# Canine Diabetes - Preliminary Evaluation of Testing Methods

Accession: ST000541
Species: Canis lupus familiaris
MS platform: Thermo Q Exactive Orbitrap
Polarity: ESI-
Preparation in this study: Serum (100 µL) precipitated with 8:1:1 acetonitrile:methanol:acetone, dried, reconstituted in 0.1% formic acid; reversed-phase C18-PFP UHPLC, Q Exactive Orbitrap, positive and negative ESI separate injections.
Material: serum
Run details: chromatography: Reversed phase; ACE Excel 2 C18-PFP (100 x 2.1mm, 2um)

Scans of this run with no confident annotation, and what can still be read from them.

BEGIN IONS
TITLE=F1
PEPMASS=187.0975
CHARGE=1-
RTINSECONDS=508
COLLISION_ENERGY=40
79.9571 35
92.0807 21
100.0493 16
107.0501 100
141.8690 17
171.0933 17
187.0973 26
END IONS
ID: Composition C9H15O4-; not identified further. The spectrum may be mixed.

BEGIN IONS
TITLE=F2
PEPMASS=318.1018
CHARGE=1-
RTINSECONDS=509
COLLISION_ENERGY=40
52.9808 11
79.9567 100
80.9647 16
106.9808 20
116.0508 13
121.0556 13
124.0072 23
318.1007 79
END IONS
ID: Best ion formula, uncertain: C13H20NO6S-. Estimated probability 0.51.
Annotated peaks: 318.1007 = C13H20NO6S- (precursor); 124.0072 = C2H6NO3S-; 116.0508 = C8H6N-; 106.9808 = C2H3O3S-; 80.9647 = HO3S-

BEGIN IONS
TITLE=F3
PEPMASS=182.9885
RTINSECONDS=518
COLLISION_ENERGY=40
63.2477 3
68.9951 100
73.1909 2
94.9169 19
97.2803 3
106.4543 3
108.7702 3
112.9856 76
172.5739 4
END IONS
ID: Composition C3HF6O2-; not identified further. Likely class: Organooxygen compounds. Estimated probability 0.99.
Annotated peaks: 112.9856 = C2F3O2- (loss of CHF3); 68.9951 = CF3-

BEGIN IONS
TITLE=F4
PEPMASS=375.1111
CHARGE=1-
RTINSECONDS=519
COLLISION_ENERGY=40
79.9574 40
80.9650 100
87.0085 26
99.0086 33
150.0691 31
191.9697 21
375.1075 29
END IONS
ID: Candidate ion formulas, none certain: C16H23O8S-, score 0.14.

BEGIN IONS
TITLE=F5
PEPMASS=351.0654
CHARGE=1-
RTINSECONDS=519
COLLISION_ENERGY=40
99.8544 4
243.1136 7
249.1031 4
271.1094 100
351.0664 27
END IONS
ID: Best ion formula, uncertain: C15H15N2O6S-. Estimated probability 0.62.
Annotated peaks: 351.0664 = C15H15N2O6S- (precursor); 271.1094 = C15H15N2O3- (loss of SO3); 243.1136 = C14H15N2O2-

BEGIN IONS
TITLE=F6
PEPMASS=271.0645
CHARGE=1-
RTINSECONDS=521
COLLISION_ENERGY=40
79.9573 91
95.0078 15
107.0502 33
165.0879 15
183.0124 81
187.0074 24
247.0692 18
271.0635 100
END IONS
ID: Best ion formula, uncertain: C12H15O5S-. Estimated probability 0.69.
Annotated peaks: 271.0635 = C12H15O5S- (precursor); 187.0074 = C7H7O4S- (loss of C5H8O); 183.0124 = C8H7O3S- (loss of C4H8O2); 107.0502 = C7H7O-

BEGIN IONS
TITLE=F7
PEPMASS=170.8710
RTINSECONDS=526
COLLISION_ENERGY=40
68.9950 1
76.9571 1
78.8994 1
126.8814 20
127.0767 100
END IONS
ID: Not annotated. The spectrum may be mixed.

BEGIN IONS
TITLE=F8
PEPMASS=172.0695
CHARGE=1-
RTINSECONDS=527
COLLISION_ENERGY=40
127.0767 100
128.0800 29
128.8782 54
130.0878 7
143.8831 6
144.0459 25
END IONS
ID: Composition C8H11O4-; not identified further. The selected precursor is its M+1 isotope peak. The spectrum may be mixed.

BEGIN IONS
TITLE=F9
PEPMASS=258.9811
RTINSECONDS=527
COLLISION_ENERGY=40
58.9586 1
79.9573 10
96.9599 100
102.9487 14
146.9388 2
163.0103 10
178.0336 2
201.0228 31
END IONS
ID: Reads as inorganic or metal-containing ion. Estimated probability 0.65.

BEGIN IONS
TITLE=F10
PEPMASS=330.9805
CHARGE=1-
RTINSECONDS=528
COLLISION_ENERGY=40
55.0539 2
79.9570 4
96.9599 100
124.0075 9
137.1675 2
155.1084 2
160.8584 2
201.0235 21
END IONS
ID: Reads as inorganic or metal-containing ion. Estimated probability 0.80.

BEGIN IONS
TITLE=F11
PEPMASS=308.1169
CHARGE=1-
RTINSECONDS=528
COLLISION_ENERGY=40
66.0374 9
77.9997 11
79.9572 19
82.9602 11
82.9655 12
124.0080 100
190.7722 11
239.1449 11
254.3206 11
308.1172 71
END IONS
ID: C12H22NO6S-; most likely C12H23NO6S as [M-H]-. No structure assigned. A better scan would help confirm this. Estimated probability 0.78.
Annotated peaks: 308.1172 = C12H22NO6S- (precursor); 124.0080 = C2H6NO3S-

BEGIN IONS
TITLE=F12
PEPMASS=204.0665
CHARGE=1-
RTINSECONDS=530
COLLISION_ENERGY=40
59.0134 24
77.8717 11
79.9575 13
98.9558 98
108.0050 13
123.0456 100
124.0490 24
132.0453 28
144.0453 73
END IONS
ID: Best ion formula, uncertain: C11H10NO3-. Estimated probability 0.85.
Annotated peaks: 144.0453 = C9H6NO- (loss of C2H4O2); 132.0453 = C8H6NO- (loss of C3H4O2); 123.0456 = C7H7O2- (loss of C4H3NO); 59.0134 = C2H3O2-

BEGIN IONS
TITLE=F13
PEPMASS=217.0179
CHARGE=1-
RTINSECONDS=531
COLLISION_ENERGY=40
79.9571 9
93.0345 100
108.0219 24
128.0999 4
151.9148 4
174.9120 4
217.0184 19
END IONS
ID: Best ion formula, uncertain: C8H9O5S-. Estimated probability 0.74.
Annotated peaks: 217.0184 = C8H9O5S- (precursor); 108.0219 = C6H4O2-•; 93.0345 = C6H5O-
Candidates for C8H10O5S [M-H]-, with the chance of each: 4-(1-hydroxyethoxy)benzenesulfonic acid, CC(O)Oc1ccc(S(=O)(=O)O)cc1 5%; 2-hydroxyethyl phenyl sulfate, O=S(=O)(OCCO)Oc1ccccc1 4%; ethyl (4-hydroxyphenyl) sulfate, CCOS(=O)(=O)Oc1ccc(O)cc1 4%; O=S(=O)(O)c1ccc(CO)cc1CO (in silico) 3%; something else 84%

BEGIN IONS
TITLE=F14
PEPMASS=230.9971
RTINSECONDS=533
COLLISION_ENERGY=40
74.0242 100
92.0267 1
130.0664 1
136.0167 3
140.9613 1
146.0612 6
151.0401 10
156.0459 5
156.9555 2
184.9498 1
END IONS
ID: Best ion formula, uncertain: C8H7O6S-. Some main peaks are unassigned, so the spectrum may be mixed. The spectrum may be mixed.

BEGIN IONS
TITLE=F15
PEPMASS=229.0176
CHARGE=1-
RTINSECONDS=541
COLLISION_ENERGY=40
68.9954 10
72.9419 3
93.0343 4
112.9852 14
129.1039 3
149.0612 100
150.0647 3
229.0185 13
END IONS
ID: Best ion formula, uncertain: C9H9O5S-. Estimated probability 0.81.
Annotated peaks: 229.0185 = C9H9O5S- (precursor); 149.0612 = C9H9O2- (loss of SO3)
